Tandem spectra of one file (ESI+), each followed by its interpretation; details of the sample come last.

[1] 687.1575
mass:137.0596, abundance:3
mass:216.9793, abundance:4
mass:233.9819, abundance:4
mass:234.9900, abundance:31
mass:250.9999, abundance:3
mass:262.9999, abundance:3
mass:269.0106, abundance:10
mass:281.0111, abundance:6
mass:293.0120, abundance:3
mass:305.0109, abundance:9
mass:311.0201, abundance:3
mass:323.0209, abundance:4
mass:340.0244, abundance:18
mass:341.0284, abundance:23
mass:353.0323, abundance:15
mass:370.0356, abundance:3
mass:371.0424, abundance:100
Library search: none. Candidate ion formulas, none certain: C29H35O17S+ 0.11. RT 115 s.

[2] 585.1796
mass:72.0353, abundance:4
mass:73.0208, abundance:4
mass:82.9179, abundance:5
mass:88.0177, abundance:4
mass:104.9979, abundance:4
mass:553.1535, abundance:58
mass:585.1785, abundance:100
Best ion formula, uncertain: C26H33O15+. This scan alone may not settle the call. RT 241 s.

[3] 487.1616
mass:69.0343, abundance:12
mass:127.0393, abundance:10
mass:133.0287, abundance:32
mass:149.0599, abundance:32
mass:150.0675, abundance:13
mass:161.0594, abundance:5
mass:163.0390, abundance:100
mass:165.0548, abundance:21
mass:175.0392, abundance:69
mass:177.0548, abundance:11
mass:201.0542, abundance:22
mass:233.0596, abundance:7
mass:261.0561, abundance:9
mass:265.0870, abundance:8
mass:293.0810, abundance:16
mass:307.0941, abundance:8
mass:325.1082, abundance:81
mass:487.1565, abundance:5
Best ion formula, uncertain: C25H27O10+. RT 255 s.

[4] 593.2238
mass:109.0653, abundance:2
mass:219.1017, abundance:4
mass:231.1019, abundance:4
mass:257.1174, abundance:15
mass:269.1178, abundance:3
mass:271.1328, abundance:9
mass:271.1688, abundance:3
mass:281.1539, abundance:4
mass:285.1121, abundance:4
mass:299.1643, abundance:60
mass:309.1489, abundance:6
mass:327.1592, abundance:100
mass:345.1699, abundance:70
Best ion formula, uncertain: C29H37O13+. RT 273 s.

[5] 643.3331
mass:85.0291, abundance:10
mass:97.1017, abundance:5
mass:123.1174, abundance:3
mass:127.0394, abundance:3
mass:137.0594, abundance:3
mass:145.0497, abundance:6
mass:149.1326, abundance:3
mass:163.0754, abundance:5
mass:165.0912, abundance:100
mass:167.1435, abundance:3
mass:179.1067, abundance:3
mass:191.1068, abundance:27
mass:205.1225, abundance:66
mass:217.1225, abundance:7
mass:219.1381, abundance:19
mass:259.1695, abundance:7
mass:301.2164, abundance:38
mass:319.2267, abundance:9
Best ion formula, uncertain: C32H51O13+. RT 280 s.

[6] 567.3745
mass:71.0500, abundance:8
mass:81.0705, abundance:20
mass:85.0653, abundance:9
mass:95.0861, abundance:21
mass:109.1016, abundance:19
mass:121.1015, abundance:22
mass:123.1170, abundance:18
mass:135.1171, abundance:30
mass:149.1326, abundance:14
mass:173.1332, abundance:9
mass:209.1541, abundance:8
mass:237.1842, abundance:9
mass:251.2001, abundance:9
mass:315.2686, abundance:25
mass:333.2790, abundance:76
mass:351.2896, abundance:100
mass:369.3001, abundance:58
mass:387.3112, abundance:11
Best ion formula, uncertain: C28H55O11+. RT 305 s.

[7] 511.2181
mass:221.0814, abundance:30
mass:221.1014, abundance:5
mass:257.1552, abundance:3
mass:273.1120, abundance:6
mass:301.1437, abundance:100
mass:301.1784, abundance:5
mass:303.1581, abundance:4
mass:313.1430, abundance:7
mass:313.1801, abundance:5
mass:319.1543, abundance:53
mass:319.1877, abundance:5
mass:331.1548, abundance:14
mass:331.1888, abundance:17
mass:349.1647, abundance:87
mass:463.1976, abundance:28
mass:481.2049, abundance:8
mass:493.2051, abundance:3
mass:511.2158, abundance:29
Best ion formula, uncertain: C25H35O11+. RT 307 s.
Structure candidates for C25H34O11 [M+H]+, most likely first: CC(C)c1oc(=O)cc2c1C(O)C1OC(=O)C3(C)CC(OC4OC(CO)C(O)C(O)C4O)CC2(C)C13 0.12 | CC(C)c1oc(=O)cc2c1C(O)C1OC(=O)C3(C)CCC(OC4OC(CO)C(O)C(O)C4O)C2(C)C13 0.06 | other 0.82

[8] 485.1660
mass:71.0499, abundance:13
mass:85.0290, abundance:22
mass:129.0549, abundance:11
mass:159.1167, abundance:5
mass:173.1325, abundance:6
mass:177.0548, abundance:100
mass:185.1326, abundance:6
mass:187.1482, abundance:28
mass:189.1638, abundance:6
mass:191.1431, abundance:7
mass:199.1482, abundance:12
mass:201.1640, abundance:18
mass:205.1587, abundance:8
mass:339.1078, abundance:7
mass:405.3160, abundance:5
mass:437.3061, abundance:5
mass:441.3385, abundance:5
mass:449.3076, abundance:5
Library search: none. Candidate ion formulas, none certain: C22H29O12+ 0.84. The first would be C22H28O12 as [M+H]+. By mass alone: 173.1325 C13H17+, 129.0549 C6H9O3+, 85.0290 C4H5O2+, 71.0499 C4H7O+. RT 308 s.

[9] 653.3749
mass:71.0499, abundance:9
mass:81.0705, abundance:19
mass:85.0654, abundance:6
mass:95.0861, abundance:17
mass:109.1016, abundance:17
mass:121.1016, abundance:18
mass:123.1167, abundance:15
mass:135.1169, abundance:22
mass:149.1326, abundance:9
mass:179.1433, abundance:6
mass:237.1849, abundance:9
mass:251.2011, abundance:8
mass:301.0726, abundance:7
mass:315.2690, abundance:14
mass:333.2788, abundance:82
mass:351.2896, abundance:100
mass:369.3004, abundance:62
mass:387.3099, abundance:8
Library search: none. Candidate ion formulas, none certain: C31H57O14+ 0.75. The first would be C31H56O14 as [M+H]+. By mass alone: 135.1169 C10H15+, 121.1016 C9H13+, 109.1016 C8H13+, 95.0861 C7H11+, 81.0705 C6H9+. RT 312 s.

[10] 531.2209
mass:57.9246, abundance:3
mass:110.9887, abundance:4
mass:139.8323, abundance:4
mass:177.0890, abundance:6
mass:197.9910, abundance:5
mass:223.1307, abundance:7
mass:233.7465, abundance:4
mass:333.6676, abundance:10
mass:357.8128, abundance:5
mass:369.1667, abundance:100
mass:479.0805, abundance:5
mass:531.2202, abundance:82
Best ion formula, uncertain: C26H36NaO10+. RT 314 s.

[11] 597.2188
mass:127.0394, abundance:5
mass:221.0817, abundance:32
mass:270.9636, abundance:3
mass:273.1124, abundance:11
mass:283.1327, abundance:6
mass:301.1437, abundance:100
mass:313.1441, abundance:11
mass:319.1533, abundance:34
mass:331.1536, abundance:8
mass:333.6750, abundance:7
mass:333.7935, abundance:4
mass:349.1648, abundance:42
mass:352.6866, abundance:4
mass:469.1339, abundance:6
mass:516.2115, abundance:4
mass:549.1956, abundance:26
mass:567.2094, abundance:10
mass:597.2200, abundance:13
Best ion formula, uncertain: C28H37O14+. RT 325 s.

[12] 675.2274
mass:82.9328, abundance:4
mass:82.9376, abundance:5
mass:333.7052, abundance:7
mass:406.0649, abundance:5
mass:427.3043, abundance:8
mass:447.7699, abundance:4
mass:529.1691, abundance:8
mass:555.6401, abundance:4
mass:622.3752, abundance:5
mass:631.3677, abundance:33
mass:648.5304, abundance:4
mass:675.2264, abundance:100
Best ion formula, uncertain: C31H40NaO15+. This scan alone may not settle the call. RT 326 s.

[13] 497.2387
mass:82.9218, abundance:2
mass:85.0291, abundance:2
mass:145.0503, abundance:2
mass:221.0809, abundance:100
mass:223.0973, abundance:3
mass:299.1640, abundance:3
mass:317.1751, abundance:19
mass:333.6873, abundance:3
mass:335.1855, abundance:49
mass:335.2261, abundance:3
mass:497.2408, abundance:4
Best ion formula, uncertain: C25H37O10+. RT 328 s.

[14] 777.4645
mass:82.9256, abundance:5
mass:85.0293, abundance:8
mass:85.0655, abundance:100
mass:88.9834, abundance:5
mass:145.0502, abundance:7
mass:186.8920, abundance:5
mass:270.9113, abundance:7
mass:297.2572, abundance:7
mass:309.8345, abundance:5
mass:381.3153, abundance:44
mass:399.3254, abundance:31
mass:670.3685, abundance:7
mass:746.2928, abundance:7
Best ion formula, uncertain: C39H69O15+. Likely class: Steroids and steroid derivatives. RT 330 s.
Structure candidates for C39H68O15 [M+H]+, most likely first: Chamaeliroside A, CC(C)C(O)C(O)CC(C)C1C(O)CC2C3CC(O)C4CC(OC5OC(COC6OC(CO)C(O)C(O)C6O)C(O)C(O)C5O)CCC4(C)C3CCC21C 0.30 | CC(C)C(O)C(O)CC(C)C1C(OC2OC(CO)C(O)C(O)C2O)CC2C3CC(O)C4CC(OC5OC(CO)C(O)C(O)C5O)CCC4(C)C3CCC21C 0.12 | other 0.58

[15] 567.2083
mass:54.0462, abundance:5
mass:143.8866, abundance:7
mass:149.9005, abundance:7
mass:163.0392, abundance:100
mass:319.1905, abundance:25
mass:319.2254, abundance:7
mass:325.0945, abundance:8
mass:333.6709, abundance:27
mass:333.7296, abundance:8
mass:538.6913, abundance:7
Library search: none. Candidate ion formulas, none certain: C27H35O13+ 0.46. RT 339 s.

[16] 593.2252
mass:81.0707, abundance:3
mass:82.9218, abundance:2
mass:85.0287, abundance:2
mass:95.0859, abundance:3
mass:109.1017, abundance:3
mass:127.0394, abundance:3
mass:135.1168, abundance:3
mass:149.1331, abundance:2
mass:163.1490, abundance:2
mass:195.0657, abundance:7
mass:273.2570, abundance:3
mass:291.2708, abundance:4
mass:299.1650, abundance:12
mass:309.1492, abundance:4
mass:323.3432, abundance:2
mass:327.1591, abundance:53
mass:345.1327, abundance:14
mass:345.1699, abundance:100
Best ion formula, uncertain: C29H37O13+. This ion alone may not settle the call. RT 340 s.

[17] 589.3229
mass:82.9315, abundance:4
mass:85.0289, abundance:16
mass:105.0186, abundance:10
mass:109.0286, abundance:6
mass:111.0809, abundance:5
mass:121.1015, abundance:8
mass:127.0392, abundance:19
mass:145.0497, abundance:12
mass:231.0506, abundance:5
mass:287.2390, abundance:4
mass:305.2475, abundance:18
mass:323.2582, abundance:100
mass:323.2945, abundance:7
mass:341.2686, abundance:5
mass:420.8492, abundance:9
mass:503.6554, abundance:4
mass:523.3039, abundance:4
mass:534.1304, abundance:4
Best ion formula, uncertain: C29H49O12+. Likely class: Prenol lipids. RT 347 s.

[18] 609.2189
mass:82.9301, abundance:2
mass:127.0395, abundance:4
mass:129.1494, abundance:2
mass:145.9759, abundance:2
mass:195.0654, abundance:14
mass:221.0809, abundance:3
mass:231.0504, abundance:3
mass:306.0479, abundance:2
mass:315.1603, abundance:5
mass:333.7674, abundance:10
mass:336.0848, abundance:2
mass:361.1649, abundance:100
Best ion formula, uncertain: C29H37O14+. RT 360 s.

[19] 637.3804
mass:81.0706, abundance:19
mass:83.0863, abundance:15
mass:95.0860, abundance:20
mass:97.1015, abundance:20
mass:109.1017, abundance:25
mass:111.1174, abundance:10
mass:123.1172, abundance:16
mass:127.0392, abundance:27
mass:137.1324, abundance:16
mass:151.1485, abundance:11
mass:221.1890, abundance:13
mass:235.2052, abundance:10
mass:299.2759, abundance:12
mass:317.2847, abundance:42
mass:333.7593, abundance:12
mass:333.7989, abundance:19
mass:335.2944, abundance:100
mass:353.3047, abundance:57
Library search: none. Candidate ion formulas, none certain: C31H57O13+ 0.56. The first would be C31H56O13 as [M+H]+. By mass alone: 127.0392 C6H7O3+, 109.1017 C8H13+, 97.1015 C7H13+, 95.0860 C7H11+, 81.0706 C6H9+. RT 365 s.

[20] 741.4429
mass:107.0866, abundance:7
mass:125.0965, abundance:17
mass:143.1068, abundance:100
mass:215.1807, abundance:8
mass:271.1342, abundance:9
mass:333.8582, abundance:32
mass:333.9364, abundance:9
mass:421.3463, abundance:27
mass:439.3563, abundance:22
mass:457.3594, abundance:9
Likely formula C39H64O13 ([M+H]+, ion C39H65O13+). Likely class: Prenol lipids. RT 429 s.

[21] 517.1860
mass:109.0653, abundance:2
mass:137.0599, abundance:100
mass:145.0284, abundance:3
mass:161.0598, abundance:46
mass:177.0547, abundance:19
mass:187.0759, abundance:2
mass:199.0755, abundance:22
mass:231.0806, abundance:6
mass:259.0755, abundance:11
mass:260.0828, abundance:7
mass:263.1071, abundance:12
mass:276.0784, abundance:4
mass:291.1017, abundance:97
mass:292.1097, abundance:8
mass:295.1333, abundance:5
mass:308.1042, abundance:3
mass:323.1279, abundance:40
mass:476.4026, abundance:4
Likely formula C30H28O8 ([M+H]+, ion C30H29O8+). RT 457 s.

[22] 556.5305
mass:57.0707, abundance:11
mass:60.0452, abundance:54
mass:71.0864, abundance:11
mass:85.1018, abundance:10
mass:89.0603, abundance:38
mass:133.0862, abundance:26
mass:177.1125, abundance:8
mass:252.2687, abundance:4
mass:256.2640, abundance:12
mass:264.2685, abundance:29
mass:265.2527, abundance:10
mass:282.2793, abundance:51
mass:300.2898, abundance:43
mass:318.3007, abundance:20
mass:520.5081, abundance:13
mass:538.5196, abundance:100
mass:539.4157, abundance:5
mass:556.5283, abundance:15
Likely the lipid Cer 34:0;O3 (C34H69NO4, [M+H]+). RT 472 s.

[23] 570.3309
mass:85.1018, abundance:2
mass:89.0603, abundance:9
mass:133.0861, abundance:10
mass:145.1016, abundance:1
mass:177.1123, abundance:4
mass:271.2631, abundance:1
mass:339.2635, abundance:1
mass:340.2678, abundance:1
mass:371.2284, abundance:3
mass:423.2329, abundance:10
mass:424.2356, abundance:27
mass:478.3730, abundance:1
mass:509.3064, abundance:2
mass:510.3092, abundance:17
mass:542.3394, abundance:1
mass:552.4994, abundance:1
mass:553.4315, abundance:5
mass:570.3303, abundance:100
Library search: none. Formula: undetermined. Losses from the precursor: C2H4O2 to 510.3092. By mass alone: 133.0861 C6H13O3+, 89.0603 C4H9O2+, 85.1018 C6H13+. RT 494 s.

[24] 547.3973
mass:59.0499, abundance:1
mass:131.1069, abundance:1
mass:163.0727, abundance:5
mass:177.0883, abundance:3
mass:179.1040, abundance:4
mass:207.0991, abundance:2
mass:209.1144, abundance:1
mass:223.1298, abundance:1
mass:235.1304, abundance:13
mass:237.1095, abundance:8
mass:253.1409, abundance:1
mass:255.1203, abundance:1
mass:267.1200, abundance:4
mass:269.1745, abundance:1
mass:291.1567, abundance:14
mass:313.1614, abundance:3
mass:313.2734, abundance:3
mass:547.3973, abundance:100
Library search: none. Candidate ion formulas, none certain: C31H56NaO6+ 0.13. By mass alone: 131.1069 C7H15O2+. RT 495 s.

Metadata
Organism: Harpagophytum procumbens
MS platform: Orbitrap Fusion
Setting: botanical garden, adult live plants
Material: leaf
Project: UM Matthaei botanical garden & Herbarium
